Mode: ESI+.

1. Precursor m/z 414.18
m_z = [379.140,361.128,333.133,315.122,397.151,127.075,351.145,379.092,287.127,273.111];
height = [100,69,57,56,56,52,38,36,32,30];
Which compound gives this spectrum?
Likely metal adduct ion. Estimated probability 0.75. RT 4.3 min.

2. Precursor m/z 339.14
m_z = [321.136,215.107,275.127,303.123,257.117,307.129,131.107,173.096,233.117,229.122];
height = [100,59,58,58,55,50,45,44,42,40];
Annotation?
Fragments with one fitting formula: 131.107 C7H15O2+. No formula scored well. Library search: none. RT 4.3 min.

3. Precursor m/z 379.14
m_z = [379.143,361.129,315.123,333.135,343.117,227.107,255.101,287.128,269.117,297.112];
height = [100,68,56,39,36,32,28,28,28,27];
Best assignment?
No formula scored well. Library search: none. RT 4.3 min.

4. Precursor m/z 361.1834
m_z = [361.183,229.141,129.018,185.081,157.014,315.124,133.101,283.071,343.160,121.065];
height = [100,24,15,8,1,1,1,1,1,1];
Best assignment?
No formula scored well. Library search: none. RT 4.3 min.

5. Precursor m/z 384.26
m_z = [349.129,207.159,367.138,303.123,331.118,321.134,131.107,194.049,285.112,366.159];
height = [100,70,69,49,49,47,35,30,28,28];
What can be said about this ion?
Fragments with one fitting formula: 131.107 C7H15O2+. No formula scored well. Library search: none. RT 4.3 min.

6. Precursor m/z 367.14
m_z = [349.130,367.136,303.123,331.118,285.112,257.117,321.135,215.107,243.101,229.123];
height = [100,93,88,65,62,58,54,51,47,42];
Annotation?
No formula scored well. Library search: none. RT 4.3 min.

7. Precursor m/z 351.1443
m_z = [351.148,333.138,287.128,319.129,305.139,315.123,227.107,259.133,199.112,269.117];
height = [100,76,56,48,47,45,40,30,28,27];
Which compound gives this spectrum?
No formula scored well. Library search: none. RT 4.3 min.

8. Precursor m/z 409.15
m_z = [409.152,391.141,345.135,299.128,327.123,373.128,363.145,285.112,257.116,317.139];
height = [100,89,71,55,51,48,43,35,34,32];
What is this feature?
No formula scored well. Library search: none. RT 4.4 min.

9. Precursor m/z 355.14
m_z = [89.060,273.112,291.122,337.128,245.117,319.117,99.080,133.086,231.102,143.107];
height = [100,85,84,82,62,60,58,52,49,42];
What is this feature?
Fragments with one fitting formula: 133.086 C6H13O3+, 99.080 C6H11O+, 89.060 C4H9O2+. Often a marker: 133.086 (polyethylene glycol unit), 89.060 (polyethylene glycol unit); isomers are possible. No formula scored well. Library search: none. RT 4.4 min.

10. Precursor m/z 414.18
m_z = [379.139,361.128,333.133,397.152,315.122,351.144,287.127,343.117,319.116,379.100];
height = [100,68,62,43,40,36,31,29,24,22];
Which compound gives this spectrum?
Likely metal adduct ion. Estimated probability 0.74. RT 4.4 min.

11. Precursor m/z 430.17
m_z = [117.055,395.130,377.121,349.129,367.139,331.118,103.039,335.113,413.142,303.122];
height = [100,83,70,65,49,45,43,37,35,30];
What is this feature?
Fragments with one fitting formula: 117.055 C5H9O3+, 103.039 C4H7O3+. No formula scored well. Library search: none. RT 4.4 min.

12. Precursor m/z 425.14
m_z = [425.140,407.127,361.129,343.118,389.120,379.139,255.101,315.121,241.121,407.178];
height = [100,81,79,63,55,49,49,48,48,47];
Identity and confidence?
Likely calcium adduct ion: CaC15H31NO8S+. A better scan would help confirm this. Estimated probability 0.69. RT 4.4 min.

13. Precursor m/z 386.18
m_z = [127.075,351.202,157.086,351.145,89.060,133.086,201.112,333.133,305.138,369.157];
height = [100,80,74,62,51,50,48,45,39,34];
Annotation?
Fragments with one fitting formula: 157.086 C8H13O3+, 133.086 C6H13O3+, 127.075 C7H11O2+, 89.060 C4H9O2+. Often a marker: 133.086 (polyethylene glycol unit), 89.060 (polyethylene glycol unit); isomers are possible. No formula scored well. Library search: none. RT 4.4 min.

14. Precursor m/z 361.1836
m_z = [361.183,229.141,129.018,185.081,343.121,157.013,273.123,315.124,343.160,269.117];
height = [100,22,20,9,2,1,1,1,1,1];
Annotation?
Fragments with one fitting formula: 157.013 C6H5O5+. No formula scored well. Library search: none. RT 4.4 min.

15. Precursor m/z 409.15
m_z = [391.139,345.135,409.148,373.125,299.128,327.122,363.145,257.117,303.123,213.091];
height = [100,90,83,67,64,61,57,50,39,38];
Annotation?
No formula scored well. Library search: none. RT 4.5 min.

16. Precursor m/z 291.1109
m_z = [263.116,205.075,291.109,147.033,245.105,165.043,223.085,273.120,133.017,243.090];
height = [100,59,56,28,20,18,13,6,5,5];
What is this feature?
Likely calcium adduct ion: CaC11H23O6+. Estimated probability 0.83. RT 4.5 min.

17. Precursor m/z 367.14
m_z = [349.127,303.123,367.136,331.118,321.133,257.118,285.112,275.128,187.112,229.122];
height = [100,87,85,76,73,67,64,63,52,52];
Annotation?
No formula scored well. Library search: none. RT 4.5 min.

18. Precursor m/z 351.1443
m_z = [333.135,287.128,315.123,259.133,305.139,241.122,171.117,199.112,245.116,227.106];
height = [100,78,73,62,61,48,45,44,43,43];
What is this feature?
Fragments with one fitting formula: 171.117 C13H15+. No formula scored well. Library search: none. RT 4.5 min.

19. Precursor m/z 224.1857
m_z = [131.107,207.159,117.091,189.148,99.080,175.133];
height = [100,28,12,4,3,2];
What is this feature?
No formula scored well. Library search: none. RT 4.5 min.

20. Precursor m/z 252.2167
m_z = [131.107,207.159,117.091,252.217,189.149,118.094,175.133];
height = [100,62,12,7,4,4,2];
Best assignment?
No formula scored well. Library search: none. RT 4.6 min.

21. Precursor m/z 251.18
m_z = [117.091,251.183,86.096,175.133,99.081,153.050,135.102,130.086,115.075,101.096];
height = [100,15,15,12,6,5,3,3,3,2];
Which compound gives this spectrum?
Fragments with one fitting formula: 117.091 C6H13O2+, 86.096 C5H12N+. No formula scored well. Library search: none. RT 4.6 min.

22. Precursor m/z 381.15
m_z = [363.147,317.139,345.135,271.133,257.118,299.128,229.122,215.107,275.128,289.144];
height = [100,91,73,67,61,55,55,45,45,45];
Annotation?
Likely calcium adduct ion: CaC14H31NO6S+. Estimated probability 0.53. RT 4.6 min.

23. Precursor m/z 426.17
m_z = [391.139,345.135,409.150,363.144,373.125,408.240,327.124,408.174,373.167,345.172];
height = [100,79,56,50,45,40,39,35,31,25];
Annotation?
No formula scored well. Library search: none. RT 4.6 min.

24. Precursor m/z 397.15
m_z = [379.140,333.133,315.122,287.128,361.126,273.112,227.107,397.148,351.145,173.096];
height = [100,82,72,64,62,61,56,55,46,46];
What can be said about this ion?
No formula scored well. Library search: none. RT 4.6 min.

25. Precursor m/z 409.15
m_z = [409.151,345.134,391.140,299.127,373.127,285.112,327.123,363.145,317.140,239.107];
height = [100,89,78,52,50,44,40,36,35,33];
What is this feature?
No formula scored well. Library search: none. RT 4.6 min.

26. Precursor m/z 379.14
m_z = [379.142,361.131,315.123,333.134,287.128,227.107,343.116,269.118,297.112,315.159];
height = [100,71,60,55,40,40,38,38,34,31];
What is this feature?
No formula scored well. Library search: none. RT 4.6 min.

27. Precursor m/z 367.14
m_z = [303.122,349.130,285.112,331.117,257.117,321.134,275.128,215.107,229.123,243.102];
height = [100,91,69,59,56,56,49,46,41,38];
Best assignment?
No formula scored well. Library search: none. RT 4.6 min.

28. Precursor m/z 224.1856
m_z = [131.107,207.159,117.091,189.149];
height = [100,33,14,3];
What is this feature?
No formula scored well. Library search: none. RT 4.6 min.

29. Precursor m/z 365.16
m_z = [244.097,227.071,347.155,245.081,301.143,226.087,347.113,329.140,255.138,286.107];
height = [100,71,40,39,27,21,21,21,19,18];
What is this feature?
Likely calcium adduct ion: CaC13H29N2O7+. Estimated probability 0.55. RT 4.7 min.

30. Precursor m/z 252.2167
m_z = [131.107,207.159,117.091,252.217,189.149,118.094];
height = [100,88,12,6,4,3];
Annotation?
No formula scored well. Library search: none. RT 4.7 min.

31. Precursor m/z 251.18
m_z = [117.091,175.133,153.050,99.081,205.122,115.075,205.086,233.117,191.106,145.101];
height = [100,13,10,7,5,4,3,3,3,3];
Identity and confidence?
Fragments with one fitting formula: 117.091 C6H13O2+. No formula scored well. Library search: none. RT 4.7 min.

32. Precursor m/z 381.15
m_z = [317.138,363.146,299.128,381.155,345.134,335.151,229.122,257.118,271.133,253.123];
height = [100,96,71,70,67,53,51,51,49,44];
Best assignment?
Likely calcium adduct ion: CaC14H31NO6S+. Estimated probability 0.53. RT 4.7 min.

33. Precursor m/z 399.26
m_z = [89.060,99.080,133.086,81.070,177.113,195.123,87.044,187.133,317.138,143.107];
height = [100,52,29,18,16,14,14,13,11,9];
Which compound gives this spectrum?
Fragments with one fitting formula: 143.107 C8H15O2+, 133.086 C6H13O3+, 99.080 C6H11O+, 89.060 C4H9O2+, 87.044 C4H7O2+, 81.070 C6H9+. Often a marker: 133.086 (polyethylene glycol unit), 89.060 (polyethylene glycol unit); isomers are possible. No formula scored well. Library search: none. RT 4.7 min.

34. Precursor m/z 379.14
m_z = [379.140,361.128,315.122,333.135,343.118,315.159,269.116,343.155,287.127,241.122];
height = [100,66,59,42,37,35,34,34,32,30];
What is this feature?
No formula scored well. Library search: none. RT 4.7 min.

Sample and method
Source given for the study: environmental samples
Acquired on: Q Exactive
Preparation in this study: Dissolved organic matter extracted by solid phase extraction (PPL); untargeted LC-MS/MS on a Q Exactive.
This injection: material: coral reef dissolved organic matter (PPL extract); extract: solid phase extraction PPL; setting: coral reef incubation experiment
Study: Coral reef DOM - REACTOME Hawaii 2017
Tags: Coral, Incubation, Marine DOM
